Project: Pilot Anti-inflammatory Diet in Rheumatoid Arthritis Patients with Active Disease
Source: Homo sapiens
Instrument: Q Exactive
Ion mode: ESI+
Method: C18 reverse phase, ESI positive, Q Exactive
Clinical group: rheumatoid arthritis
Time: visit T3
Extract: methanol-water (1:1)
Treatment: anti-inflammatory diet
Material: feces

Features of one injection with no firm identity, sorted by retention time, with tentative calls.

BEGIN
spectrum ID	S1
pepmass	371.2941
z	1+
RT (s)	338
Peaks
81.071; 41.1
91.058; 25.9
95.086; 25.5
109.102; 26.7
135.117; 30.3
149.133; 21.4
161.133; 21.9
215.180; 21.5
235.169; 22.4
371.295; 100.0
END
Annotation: Likely Methyl Deoxycholate, COC(=O)CCC(C)C1CCC2C3CCC4CC(O)CCC4(C)C3CC(O)C12C or a close isomer (C25H42O4, [M+H-2H2O]+). Likely class: Steroids and steroid derivatives. Confidence 0.83.
Possible structures (probability): 0.48 Methyl Deoxycholate, COC(=O)CCC(C)C1CCC2C3CCC4CC(O)CCC4(C)C3CC(O)C12C as [M+H-2H2O]+ | 0.06 COC(=O)CCC(C)C1CCC2C3C(O)CC4CC(O)CCC4(C)C3CCC12C as [M+H-2H2O]+ | 0.05 COC(=O)CCC(C)C1CCC2C3CCC4C=CCCC4(C)C3CC(O)C12C as [M+H-H2O]+ | 0.05 COC(=O)CCC(C)C1CCC2C3CCC4CC(O)CCC4(C)C3C(O)CC12C as [M+H-2H2O]+ | 0.03 CC(CCC(=O)O)C1(C)CCC2C3C(O)CC4CC(O)CCC4(C)C3CCC21C as [M+H-2H2O]+ | 0.33 none of these
Peak formulas, by exact mass: 371.295 precursor | 235.169 C15H23O2+ | 215.180 C16H23+ | 161.133 C12H17+ | 149.133 C11H17+ | 135.117 C10H15+ | 109.102 C8H13+ | 95.086 C7H11+ | 81.071 C6H9+

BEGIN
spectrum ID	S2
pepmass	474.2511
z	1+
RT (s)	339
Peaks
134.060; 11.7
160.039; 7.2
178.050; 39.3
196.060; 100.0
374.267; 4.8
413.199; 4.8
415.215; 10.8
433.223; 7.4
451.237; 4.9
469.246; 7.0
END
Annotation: Tentative formulas, best first: C23H40NO7S+ (77% of fragment height).

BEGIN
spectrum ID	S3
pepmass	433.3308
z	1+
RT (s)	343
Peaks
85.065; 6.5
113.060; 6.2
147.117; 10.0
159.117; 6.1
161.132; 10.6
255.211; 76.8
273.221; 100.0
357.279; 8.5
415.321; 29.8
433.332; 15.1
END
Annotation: [M+H]+ of C27H44O4; a weak lead is Barbourgenin, CC1C2C(CC3C4CCC5CC(O)CCC5(C)C4CCC32C)OC12CCC(CO)CO2 or something close to it. Confidence 0.51.
Possible structures for C27H44O4 [M+H]+ (probability): 0.05 Barbourgenin, CC1C2C(CC3C4CCC5CC(O)CCC5(C)C4CCC32C)OC12CCC(CO)CO2 | 0.05 CC1C2C(CC3C4CCC5CC(O)CCC5(C)C4CCC32C)OC12CCC(C)(O)CO2 | 0.04 CC1COC2(OC3CC4C5CCC6CC(O)CCC6(C)C5CCC4(C)C3C2C)C(O)C1 | 0.03 CC1COC(C2(O)OC3CC4C5CCC6CC(O)CCC6(C)C5CCC4(C)C3C2C)C1 | 0.83 none of these
Peak formulas, by exact mass: 433.332 precursor | 415.321 C27H43O3+ (H2O lost) | 357.279 C24H37O2+ (C3H8O2 lost) | 273.221 C19H29O+ | 255.211 C19H27+ | 161.132 C12H17+ | 159.117 C12H15+ | 147.117 C11H15+ | 113.060 C6H9O2+ | 85.065 C5H9O+

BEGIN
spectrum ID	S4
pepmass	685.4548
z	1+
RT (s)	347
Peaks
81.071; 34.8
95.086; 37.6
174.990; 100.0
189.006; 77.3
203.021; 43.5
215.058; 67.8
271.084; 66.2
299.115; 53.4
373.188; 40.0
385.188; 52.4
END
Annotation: Fragments with one fitting formula: 95.086 C7H11+, 81.071 C6H9+. Tentative formulas, best first: C36H66N2O8P+ (96% of fragment height).

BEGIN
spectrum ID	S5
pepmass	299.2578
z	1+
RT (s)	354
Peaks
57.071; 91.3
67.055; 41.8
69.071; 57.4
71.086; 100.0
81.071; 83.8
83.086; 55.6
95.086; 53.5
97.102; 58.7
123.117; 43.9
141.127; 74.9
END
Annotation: C18H35O3+; most likely C18H34O3 as [M+H]+. No structure assigned. Likely class: Fatty Acyls. Confidence 0.84.
Possible structures for C18H34O3 [M+H]+ (probability): 0.30 9-Oxooctadecanoic acid, CCCCCCCCCC(=O)CCCCCCCC(=O)O | 0.05 10-Oxooctadecanoic acid, CCCCCCCCC(=O)CCCCCCCCC(=O)O | 0.04 FA 18:1+1O, CCCCCCCCC1OC1CCCCCCCC(=O)O | 0.61 none of these
Peak formulas, by exact mass: 141.127 C9H17O+ | 123.117 C9H15+ | 97.102 C7H13+ | 95.086 C7H11+ | 83.086 C6H11+ | 81.071 C6H9+ | 71.086 C5H11+ | 69.071 C5H9+ | 67.055 C5H7+ | 57.071 C4H9+

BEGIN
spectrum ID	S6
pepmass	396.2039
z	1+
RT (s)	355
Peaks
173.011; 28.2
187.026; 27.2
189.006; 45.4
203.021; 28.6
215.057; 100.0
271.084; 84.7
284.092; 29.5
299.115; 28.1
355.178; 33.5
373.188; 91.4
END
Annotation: Likely metal adduct ion. Confidence 0.60.

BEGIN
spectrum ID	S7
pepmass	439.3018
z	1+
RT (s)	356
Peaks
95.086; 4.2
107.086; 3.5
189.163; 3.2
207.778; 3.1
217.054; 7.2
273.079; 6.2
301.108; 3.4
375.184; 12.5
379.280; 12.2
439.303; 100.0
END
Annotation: Mass differences fit C2H4O2 to 379.280. Fragments with one fitting formula: 107.086 C8H11+, 95.086 C7H11+.

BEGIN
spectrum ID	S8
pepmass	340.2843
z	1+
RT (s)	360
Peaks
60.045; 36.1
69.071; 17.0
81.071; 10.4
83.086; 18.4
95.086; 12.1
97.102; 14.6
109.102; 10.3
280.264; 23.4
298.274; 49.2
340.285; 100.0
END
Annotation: C20H38NO3+; most likely C20H37NO3 as [M+H]+. No structure assigned. Likely class: Fatty Acyls. Confidence 0.80.
Peak formulas, by exact mass: 340.285 precursor | 298.274 C18H36NO2+ (C2H2O lost) | 280.264 C18H34NO+ (C2H4O2 lost) | 109.102 C8H13+ | 97.102 C7H13+ | 95.086 C7H11+ | 83.086 C6H11+ | 81.071 C6H9+ | 69.071 C5H9+ | 60.045 C2H6NO+

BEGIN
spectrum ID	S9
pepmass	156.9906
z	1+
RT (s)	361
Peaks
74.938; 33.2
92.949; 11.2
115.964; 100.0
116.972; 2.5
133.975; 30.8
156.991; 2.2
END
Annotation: Likely inorganic or metal-containing ion. Confidence 0.80.

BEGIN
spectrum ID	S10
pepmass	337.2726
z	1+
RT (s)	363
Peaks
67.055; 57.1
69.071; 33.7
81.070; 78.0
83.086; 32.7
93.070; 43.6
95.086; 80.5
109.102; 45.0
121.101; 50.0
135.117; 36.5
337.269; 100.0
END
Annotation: Fragments with one fitting formula: 135.117 C10H15+, 121.101 C9H13+, 109.102 C8H13+, 95.086 C7H11+, 93.070 C7H9+, 83.086 C6H11+, 81.070 C6H9+, 69.071 C5H9+, 67.055 C5H7+. Tentative formulas, best first: C21H37O3+ (96% of fragment height).

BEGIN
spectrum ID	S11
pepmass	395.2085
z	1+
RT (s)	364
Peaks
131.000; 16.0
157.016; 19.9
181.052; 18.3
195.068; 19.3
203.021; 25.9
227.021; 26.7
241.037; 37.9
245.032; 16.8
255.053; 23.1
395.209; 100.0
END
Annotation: Likely metal adduct ion. Confidence 0.73.

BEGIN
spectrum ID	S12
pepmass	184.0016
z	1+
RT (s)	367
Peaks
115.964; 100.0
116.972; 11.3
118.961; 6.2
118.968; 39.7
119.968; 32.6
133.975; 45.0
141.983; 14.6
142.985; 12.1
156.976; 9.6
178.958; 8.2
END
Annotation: Likely inorganic or metal-containing ion. Confidence 0.80.

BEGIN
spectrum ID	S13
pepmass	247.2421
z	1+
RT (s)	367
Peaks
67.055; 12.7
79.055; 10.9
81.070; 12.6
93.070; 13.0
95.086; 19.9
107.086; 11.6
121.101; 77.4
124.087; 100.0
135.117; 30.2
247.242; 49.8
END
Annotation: Composition C18H31+; not identified further. Confidence 1.00.
Possible structures (probability): 0.16 octadeca-7,9,12-trien-6-ol, CCCCCC=CCC=CC=CC(O)CCCCC as [M+H-H2O]+ | 0.08 octadeca-9,12,15-trien-8-ol, CCC=CCC=CCC=CC(O)CCCCCCC as [M+H-H2O]+ | 0.06 octadeca-3,6,9,12-tetraene, CCC=CCC=CCC=CCC=CCCCCC as [M+H]+ | 0.70 none of these
Peak formulas, by exact mass: 247.242 precursor | 135.117 C10H15+ | 121.101 C9H13+ | 107.086 C8H11+ | 95.086 C7H11+ | 93.070 C7H9+ | 81.070 C6H9+ | 79.055 C6H7+ | 67.055 C5H7+

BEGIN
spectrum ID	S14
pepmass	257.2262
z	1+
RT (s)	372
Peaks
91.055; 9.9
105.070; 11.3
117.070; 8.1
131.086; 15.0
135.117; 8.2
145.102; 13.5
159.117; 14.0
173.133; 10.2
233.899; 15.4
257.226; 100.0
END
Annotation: Composition C19H29+; not identified further. Confidence 0.99.
Possible structures for C19H30O [M+H-H2O]+ (probability): 0.17 nonadeca-4,8,10,13,16-pentaen-7-ol, CCC=CCC=CCC=CC=CC(O)CC=CCCC | 0.07 CCC=CCC(O)C=CC=CCC=CCC=CCCC (in silico) | 0.76 none of these
Peak formulas, by exact mass: 257.226 precursor | 173.133 C13H17+ (C6H12 lost) | 159.117 C12H15+ (C7H14 lost) | 145.102 C11H13+ | 135.117 C10H15+ | 131.086 C10H11+ | 117.070 C9H9+ | 105.070 C8H9+ | 91.055 C7H7+

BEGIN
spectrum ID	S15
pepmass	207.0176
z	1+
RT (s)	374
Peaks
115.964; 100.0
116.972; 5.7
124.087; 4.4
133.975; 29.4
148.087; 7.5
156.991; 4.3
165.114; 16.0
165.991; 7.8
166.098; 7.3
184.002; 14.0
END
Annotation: Unassigned.

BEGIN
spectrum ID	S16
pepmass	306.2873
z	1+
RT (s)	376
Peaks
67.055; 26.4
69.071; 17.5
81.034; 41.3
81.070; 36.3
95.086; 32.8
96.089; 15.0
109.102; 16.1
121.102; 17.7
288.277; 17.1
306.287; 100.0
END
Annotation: Composition C21H37O+; not identified further. What was isolated is the M+1 isotope of that ion. Confidence 0.91.

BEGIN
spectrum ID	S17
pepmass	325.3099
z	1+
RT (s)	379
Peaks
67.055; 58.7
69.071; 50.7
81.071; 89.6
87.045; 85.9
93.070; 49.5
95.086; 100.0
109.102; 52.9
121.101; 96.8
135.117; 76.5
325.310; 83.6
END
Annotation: Tentatively the lipid FA 21:1 (C21H40O2, [M+H]+). Confidence 0.68.
Peak formulas, by exact mass: 325.310 precursor | 135.117 C10H15+ | 121.101 C9H13+ | 109.102 C8H13+ | 95.086 C7H11+ | 93.070 C7H9+ | 87.045 C4H7O2+ | 81.071 C6H9+ | 69.071 C5H9+ | 67.055 C5H7+

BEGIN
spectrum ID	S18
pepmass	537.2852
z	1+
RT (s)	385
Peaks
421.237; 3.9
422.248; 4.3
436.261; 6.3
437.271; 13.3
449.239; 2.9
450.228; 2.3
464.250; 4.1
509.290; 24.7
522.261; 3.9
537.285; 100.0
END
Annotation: C33H37N4O3+; most likely C33H36N4O3 as [M+H]+. No structure assigned. Confidence 0.71.
Possible structures for C33H36N4O3 [M+H]+ (probability): 0.14 C=Cc1c(C)c2[nH]c1=CC1=NC(=Cc3[nH]c4c(c3C)C(=O)OC(=O)C4C3N=C(C=2)C(C)C3CCC)C(CC)=C1C | 0.10 C=Cc1c(C)c2cc3nc(c(C)c4nc(cc5[nH]c(cc1[nH]2)c(C)c5CC)C(C)=C4)C(CCC(=O)OC=O)C3C | 0.04 C=Cc1c2[nH]c(c1C)C=C1NC(=C3CC(=O)OC(=O)c4c3[nH]c(c4C)C=c3[nH]c(c(C)c3CC)=C2)C(CC)C1C | 0.72 none of these
Peak formulas, by exact mass: 537.285 precursor | 509.290 C32H37N4O2+ (CO lost) | 437.271 C29H33N4+ | 422.248 C30H32NO+ | 421.237 C25H31N3O3+•

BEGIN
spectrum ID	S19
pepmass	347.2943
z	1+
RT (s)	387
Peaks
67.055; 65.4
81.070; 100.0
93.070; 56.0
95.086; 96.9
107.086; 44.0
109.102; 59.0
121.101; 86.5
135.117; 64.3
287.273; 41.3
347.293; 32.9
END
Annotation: Probably FA 23:4, C23H38O2, as [M+H]+. Confidence 0.70.
Peak formulas, by exact mass: 347.293 precursor | 287.273 C21H35+ (C2H4O2 lost) | 135.117 C10H15+ | 121.101 C9H13+ | 109.102 C8H13+ | 107.086 C8H11+ | 95.086 C7H11+ | 93.070 C7H9+ | 81.070 C6H9+ | 67.055 C5H7+

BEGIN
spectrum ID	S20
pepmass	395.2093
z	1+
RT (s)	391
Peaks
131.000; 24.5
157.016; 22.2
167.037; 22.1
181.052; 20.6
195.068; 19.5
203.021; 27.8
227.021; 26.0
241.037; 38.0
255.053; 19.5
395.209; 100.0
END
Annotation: Likely metal adduct ion. Confidence 0.73.

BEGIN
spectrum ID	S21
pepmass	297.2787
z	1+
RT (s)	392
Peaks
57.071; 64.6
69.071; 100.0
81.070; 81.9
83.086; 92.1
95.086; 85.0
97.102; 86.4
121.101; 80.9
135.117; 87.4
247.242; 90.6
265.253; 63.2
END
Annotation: Tentatively the lipid FA 18:1 methyl ester (C19H36O2, [M+H]+). Confidence 0.65.
Peak formulas, by exact mass: 265.253 C18H33O+ (CH4O lost) | 247.242 C18H31+ (CH6O2 lost) | 135.117 C10H15+ | 121.101 C9H13+ | 97.102 C7H13+ | 95.086 C7H11+ | 83.086 C6H11+ | 81.070 C6H9+ | 69.071 C5H9+ | 57.071 C4H9+

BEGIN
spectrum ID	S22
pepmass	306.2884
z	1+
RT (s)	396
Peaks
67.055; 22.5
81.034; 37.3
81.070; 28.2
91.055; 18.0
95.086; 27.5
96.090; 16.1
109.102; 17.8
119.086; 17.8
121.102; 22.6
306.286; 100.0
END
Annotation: Fragments with one fitting formula: 95.086 C7H11+, 91.055 C7H7+, 81.070 C6H9+, 81.034 C5H5O+. Often a marker: 91.055 (benzyl or tropylium); isomers are possible.

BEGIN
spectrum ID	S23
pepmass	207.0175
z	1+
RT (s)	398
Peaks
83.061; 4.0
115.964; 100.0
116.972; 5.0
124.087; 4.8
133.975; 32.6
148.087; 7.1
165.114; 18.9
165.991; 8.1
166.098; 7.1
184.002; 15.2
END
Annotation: Not annotated.

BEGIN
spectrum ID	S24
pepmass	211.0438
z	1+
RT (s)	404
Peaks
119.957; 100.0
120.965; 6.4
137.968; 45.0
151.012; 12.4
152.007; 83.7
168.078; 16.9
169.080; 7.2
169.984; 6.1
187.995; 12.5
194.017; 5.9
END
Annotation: Tentative formulas, best first: C6H16BrN2O+ (62% of fragment height).

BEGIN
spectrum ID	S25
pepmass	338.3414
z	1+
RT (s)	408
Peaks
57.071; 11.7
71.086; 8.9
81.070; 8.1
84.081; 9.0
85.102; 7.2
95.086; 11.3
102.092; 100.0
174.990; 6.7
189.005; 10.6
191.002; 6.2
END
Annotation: Tentative composition C22H44NO+. Confidence 0.80.
Peak formulas, by exact mass: 102.092 C5H12NO+ | 95.086 C7H11+ | 85.102 C6H13+ | 84.081 C5H10N+ | 81.070 C6H9+ | 71.086 C5H11+ | 57.071 C4H9+

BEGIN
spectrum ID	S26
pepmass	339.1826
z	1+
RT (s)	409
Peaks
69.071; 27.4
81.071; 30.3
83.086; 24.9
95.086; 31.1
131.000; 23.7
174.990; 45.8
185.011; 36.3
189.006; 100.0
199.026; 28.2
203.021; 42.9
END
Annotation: Fragments with one fitting formula: 95.086 C7H11+, 83.086 C6H11+, 81.071 C6H9+, 69.071 C5H9+.

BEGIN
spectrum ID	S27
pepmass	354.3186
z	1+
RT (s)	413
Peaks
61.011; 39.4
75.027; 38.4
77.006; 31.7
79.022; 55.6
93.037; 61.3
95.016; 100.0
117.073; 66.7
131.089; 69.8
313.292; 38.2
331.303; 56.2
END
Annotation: Not annotated.

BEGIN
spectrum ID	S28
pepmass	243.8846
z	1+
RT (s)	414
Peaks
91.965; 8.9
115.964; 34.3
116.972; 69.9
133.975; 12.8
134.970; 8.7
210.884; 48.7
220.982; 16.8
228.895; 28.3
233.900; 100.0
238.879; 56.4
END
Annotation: Likely inorganic or metal-containing ion. Confidence 0.80.

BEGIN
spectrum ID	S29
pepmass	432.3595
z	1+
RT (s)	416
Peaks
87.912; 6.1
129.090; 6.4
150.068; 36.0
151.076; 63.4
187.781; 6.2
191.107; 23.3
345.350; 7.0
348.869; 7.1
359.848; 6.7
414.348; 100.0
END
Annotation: Tentative formulas, best first: C26H46N3O2+ (64% of fragment height). Top candidate: [M+H]+ of C26H45N3O2. Assuming C26H46N3O2+: main product ions: 414.348 C26H44N3O+, 191.107 C12H15O2+, 151.076 C9H11O2+.

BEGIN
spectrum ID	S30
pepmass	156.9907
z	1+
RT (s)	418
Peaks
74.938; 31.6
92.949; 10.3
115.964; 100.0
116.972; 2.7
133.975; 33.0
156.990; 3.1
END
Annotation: Likely inorganic or metal-containing ion. Confidence 0.80.

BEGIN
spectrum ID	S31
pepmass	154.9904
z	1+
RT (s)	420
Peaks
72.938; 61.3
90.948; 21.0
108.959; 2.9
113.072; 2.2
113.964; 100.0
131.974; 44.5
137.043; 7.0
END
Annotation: Likely inorganic or metal-containing ion. Confidence 0.80.

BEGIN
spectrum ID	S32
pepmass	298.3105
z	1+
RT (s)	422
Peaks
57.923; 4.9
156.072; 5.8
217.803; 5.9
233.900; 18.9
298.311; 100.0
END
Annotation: Composition C19H40NO+; not identified further.

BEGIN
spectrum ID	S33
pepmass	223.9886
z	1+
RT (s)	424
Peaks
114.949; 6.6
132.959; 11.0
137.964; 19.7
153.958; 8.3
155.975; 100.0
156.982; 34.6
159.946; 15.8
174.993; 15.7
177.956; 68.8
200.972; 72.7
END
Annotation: Likely inorganic or metal-containing ion. Confidence 0.80.

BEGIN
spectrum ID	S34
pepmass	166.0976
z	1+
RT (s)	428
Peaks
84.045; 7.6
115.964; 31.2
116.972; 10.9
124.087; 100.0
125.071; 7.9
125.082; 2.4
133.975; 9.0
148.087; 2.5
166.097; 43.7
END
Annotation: C8H12N3O+; most likely C8H11N3O as [M+H]+. No structure assigned. A better scan would help confirm this. Confidence 0.85.
Peak formulas, by exact mass: 166.097 precursor | 125.071 C6H9N2O+ (C2H3N lost) | 124.087 C6H10N3+ (C2H2O lost) | 84.045 C4H6NO+ (C4H6N2 lost)
